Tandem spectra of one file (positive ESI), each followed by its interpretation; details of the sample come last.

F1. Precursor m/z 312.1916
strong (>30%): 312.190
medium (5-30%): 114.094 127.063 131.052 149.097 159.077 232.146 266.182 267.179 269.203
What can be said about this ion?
Best ion formula, uncertain: C15H26N3O4+. This spectrum alone may not be enough to confirm it. Retention time: 125 s.

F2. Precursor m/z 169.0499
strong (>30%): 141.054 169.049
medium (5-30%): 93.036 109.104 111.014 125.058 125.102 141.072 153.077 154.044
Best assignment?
Ion formula C8H9O4+; adduct and structure open. Retention time: 125 s.

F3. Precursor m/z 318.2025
strong (>30%): 116.070 [C5H10NO2+] 200.102 [C8H14N3O3+] 318.200 [C14H28N3O5+ (precursor)]
medium (5-30%): 99.043 115.098 142.057 158.122 171.101 [C9H15O3+] 204.059 293.062
Which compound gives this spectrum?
Best ion formula, uncertain: C14H28N3O5+. This spectrum alone may not be enough to confirm it. Confidence 0.58. Retention time: 126 s.

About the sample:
Organism or sample type: Homo sapiens
MS platform: maXis
Study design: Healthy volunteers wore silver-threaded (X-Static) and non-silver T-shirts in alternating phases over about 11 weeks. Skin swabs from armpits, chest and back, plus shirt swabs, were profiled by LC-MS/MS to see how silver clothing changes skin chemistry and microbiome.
Preparation in this study: Swabs extracted in 50:50 ethanol-water, dried and resuspended with internal standards; UPLC C18 reverse phase, Maxis Impact II QTOF, positive ESI, data-dependent MS/MS.
This injection: method: reverse phase C18, positive ESI, Maxis Impact II; time: Week 11; material: skin swab, chest; clinical group: healthy
Title: Lululemon clothes study
